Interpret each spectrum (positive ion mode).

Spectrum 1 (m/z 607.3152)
148.077 36 C9H10NO+
150.093 9 C9H12NO+
166.088 100 C9H12NO2+
167.091 9
168.104 17 C9H14NO2+
180.103 27 C10H14NO2+
291.172 55 C16H23N2O3+
293.187 16 C16H25N2O3+
299.140 15 C17H19N2O3+
300.140 11 C21H18NO+
303.174 30
484.248 10
605.303 10
607.314 33 C33H43N4O7+ (precursor)
Assignment: Likely formula C33H42N4O7 ([M+H]+, ion C33H43N4O7+). Estimated probability 0.74. RT = 5.1 min

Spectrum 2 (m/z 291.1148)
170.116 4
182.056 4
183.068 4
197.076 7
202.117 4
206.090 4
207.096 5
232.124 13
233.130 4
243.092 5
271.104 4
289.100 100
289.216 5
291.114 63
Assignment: Tentative composition C18H15N2O2+. This scan alone may not settle the call. Much of the strong signal is not assigned to this ion. RT = 4.9 min

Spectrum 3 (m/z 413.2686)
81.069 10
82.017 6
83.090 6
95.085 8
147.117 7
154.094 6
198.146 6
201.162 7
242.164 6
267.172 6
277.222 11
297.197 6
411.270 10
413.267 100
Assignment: Tentative composition C24H38NaO4+. This scan alone may not settle the call. RT = 4.8 min

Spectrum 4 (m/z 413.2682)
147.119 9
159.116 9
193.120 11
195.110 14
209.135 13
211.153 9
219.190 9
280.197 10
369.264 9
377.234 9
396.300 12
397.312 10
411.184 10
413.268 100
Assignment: Tentative composition C24H38NaO4+. This scan alone may not settle the call. RT = 4.8 min

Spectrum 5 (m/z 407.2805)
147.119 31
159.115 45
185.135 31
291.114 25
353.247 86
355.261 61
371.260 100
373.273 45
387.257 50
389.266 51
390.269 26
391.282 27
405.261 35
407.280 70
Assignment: Composition C24H39O5+; not identified further. RT = 5.2 min

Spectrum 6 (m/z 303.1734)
166.087 7 C9H12NO2+
180.102 7 C10H14NO2+
187.127 6
199.143 6
213.104 10 C13H13N2O+
215.122 18
215.155 6 C14H19N2+
224.128 8 C12H18NO3+
229.136 8 C14H17N2O+
233.137 11
242.139 6
243.152 68 C15H19N2O+
244.156 13
303.172 100 C17H23N2O3+ (precursor)
Assignment: Likely formula C17H22N2O3 ([M+H]+, ion C17H23N2O3+). This scan alone may not settle the call. Estimated probability 0.74. RT = 5.1 min

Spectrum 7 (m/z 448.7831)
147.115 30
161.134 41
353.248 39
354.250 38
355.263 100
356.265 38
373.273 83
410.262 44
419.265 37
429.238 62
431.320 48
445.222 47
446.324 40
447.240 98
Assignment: Low-mass fragments fit 161.134 C12H17+. RT = 5.2 min

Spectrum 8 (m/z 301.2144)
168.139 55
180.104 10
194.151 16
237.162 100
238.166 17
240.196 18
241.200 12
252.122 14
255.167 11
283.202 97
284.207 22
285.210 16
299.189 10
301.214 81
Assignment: Tentative formulas, best first: C15H29N2O4+ (score 0.55, explains 44%). If right, neutral C15H28N2O4, [M+H]+. If C15H29N2O4+: assigned ions: 283.202 C15H27N2O3+, 240.196 C14H26NO2+, 237.162 C13H21N2O2+, 168.139 C10H18NO+. RT = 4.9 min

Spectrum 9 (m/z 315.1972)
81.067 20
143.087 14 C11H11+
182.108 15
195.119 15 C15H15+
211.153 12
222.142 13
251.181 53 C19H23+
252.181 21
253.193 14
269.193 100 C19H25O+
270.196 24
297.191 25
299.206 20
315.198 61 C20H27O3+ (precursor)
Assignment: Likely formula C20H26O3 ([M+H]+, ion C20H27O3+). Estimated probability 0.73. RT = 5.2 min

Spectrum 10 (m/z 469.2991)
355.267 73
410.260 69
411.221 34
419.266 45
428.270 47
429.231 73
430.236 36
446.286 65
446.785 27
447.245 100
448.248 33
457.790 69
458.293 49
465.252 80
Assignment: No confident match or formula. RT = 5.1 min

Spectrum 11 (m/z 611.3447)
164.072 8 C9H10NO2+
180.104 100 C10H14NO2+
181.105 11
182.083 5 C9H12NO3+
303.173 39 C17H23N2O3+
304.176 9
305.191 15 C22H25O+
411.222 10 C25H31O5+
429.228 6 C25H33O6+
486.266 8
545.213 8
608.311 6
609.327 16
611.341 24 C33H47N4O7+ (precursor)
Assignment: Tentative composition C33H47N4O7+. This scan alone may not settle the call. Estimated probability 0.72. RT = 4.9 min

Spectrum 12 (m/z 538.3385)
130.049 14
148.061 47 C5H10NO4+
209.135 31 C16H17+
227.146 14
243.179 12
319.242 13
337.252 35
355.262 16 C24H35O2+
484.307 100 C29H42NO5+
485.311 19
502.316 76 C29H44NO6+
503.317 22
520.330 55 C29H46NO7+
538.334 45 C29H48NO8+ (precursor)
Assignment: [M+H]+ of C29H47NO8; probably Glu-CA, CC(CCC(=O)NC(CCC(=O)O)C(=O)O)C1CCC2C3C(O)CC4CC(O)CCC4(C)C3CC(O)C12C or a near isomer. Likely class: Steroids and steroid derivatives. Estimated probability 0.80. RT = 5.0 min.
Possible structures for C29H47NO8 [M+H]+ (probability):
Glu-CA, CC(CCC(=O)NC(CCC(=O)O)C(=O)O)C1CCC2C3C(O)CC4CC(O)CCC4(C)C3CC(O)C12C, p=19%
none of these, p=81%

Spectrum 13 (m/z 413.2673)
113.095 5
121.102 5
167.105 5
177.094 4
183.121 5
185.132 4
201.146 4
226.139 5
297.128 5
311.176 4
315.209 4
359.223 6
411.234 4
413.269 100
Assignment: Tentative composition C24H38NaO4+. This scan alone may not settle the call. RT = 4.8 min

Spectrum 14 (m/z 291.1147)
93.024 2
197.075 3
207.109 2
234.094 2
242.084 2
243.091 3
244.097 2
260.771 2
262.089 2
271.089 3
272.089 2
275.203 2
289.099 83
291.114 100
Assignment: Tentative composition C18H15N2O2+. This scan alone may not settle the call. RT = 4.8 min

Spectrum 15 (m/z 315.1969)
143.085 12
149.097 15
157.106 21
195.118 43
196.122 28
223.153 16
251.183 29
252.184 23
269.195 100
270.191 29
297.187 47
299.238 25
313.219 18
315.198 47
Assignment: Composition C20H27O3+; not identified further. RT = 4.9 min

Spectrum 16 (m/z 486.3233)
80.054 16
89.059 100
102.068 46
124.081 23
133.087 92
146.095 35
155.102 25
177.115 68
199.126 18
221.140 18
355.265 75 C24H35O2+
373.276 76 C24H37O3+
374.283 15
486.322 84 C29H44NO5+ (precursor)
Assignment: Composition C29H44NO5+; not identified further. This scan alone may not settle the call. Estimated probability 0.90. RT = 4.8 min

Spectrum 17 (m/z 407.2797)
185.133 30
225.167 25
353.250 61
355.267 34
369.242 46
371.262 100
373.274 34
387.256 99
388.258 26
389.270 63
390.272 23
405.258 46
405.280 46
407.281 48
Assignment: Composition C24H39O5+; not identified further. This scan alone may not settle the call. RT = 4.8 min

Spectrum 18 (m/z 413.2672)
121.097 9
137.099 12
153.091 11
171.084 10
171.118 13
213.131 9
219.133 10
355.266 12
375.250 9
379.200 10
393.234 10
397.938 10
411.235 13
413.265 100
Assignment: Tentative composition C24H38NaO4+. This scan alone may not settle the call. RT = 4.7 min

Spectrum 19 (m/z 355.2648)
81.068 4
119.085 5 C9H11+
133.102 6 C10H13+
145.102 6 C11H13+
147.118 4 C11H15+
157.103 4 C12H13+
159.117 5 C12H15+
173.135 5
185.133 6 C14H17+
199.151 5 C15H19+
213.167 8
227.175 4
353.247 11
355.264 100 C24H35O2+ (precursor)
Assignment: Likely formula C24H38O4 ([M+H-2H2O]+, ion C24H35O2+). Estimated probability 0.85. RT = 4.6 min.
Possible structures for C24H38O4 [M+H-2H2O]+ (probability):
Apocholic acid, CC(CCC(=O)O)C1CCC2=C3CCC4CC(O)CCC4(C)C3CC(O)C21C, p=30%
CC(CCC(=O)O)C1CCC2C3C(O)CC4CCC=CC4(C)C3CC(O)C12C, p=18%
none of these, p=52%

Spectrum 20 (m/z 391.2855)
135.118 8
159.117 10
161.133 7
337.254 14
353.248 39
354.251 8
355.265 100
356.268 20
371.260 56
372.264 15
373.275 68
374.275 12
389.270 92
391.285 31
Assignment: Composition C24H39O4+; not identified further. RT = 4.9 min

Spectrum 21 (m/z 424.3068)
209.134 16 C16H17+
245.156 19
277.220 59
295.231 17
323.260 34 C20H35O3+
335.238 27 C24H31O+
353.247 100 C24H33O2+
355.266 24
371.262 68 C24H35O3+
373.276 19
387.260 15
389.273 74 C24H37O4+
407.279 26 C24H39O5+
424.305 36 C24H42NO5+ (precursor)
Assignment: Tentatively 7-Ketodeoxycholic acid, CC(CCC(=O)O)C1CCC2C3C(=O)CC4CC(O)CCC4(C)C3CC(O)C12C (C24H38O5, [M+NH4]+). Likely class: Steroids and steroid derivatives. Estimated probability 0.62. RT = 5.3 min.
Possible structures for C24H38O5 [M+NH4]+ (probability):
7-Ketodeoxycholic acid, CC(CCC(=O)O)C1CCC2C3C(=O)CC4CC(O)CCC4(C)C3CC(O)C12C, p=62%
CC(CCC(=O)O)C1CCC2C3C(=O)CC4CC(O)CCC4(C)C3C(O)CC12C, p=5%
CC(CCC(=O)O)C1CCC2C3C(=O)C(O)C4CC(O)CCC4(C)C3CCC12C, p=4%
COC(=O)CC(C)C1CCC2C3C(=O)CC4CC(O)CCC4(C)C3CC(O)C12C, p=4%
none of these, p=25%

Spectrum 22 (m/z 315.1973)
155.086 11 C12H11+
167.088 13
171.116 13 C13H15+
181.100 12
183.119 17 C14H15+
195.118 27 C15H15+
223.156 13
251.182 35 C19H23+
253.193 11
269.191 100 C19H25O+
270.195 18
297.181 12
297.202 11
315.198 55 C20H27O3+ (precursor)
Assignment: Composition C20H27O3+; not identified further. This scan alone may not settle the call. Estimated probability 0.98. RT = 5.2 min

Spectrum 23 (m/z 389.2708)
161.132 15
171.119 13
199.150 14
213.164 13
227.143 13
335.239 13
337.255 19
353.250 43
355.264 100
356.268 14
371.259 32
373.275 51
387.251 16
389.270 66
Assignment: Composition C24H37O4+; not identified further. RT = 4.9 min

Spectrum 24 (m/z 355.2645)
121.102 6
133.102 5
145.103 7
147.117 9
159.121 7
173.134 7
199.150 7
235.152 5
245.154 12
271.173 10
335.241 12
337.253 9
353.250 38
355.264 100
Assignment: Composition C24H35O2+; not identified further. RT = 5.2 min

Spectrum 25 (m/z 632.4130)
303.171 24
355.268 89 C24H35O2+
356.267 40
373.275 49 C24H37O3+
374.276 25
411.222 28
429.226 36 C25H33O6+
447.242 58 C25H35O7+
448.250 19
465.253 47 C25H37O8+
483.257 23
629.405 20
630.348 19
632.414 100 C36H58NO8+ (precursor)
Assignment: Tentative composition C36H58NO8+. This scan alone may not settle the call. Estimated probability 0.70. RT = 5.1 min

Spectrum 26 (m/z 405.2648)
159.118 14 C12H15+
171.117 17 C13H15+
209.135 14 C16H17+
227.147 14
273.187 16 C18H25O2+
277.218 15 C18H29O2+
351.234 44 C24H31O2+
353.249 52
369.245 50 C24H33O3+
370.248 18
371.259 52
387.257 45 C24H35O4+
389.268 33
405.266 100 C24H37O5+ (precursor)
Assignment: Tentative composition C24H37O5+. Estimated probability 0.51. RT = 5.0 min

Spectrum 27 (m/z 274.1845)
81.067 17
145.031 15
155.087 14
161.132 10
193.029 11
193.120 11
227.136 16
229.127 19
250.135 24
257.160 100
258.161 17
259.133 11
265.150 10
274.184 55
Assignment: Neutral losses: NH3 to 257.160, C2H7N to 229.127. Tentative formulas, best first: C14H28NO2S+ (score 0.12, explains 37%). RT = 5.0 min

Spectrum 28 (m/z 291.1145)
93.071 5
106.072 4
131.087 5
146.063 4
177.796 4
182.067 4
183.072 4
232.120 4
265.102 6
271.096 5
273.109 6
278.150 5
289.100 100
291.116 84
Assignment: Tentative composition C18H15N2O2+. This scan alone may not settle the call. RT = 4.8 min

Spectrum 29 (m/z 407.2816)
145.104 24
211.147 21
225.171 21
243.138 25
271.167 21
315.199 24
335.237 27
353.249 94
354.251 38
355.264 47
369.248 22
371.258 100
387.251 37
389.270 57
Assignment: Composition C24H39O5+; not identified further. RT = 5.2 min

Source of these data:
Species: Mus musculus
Instrument: maXis
Preparation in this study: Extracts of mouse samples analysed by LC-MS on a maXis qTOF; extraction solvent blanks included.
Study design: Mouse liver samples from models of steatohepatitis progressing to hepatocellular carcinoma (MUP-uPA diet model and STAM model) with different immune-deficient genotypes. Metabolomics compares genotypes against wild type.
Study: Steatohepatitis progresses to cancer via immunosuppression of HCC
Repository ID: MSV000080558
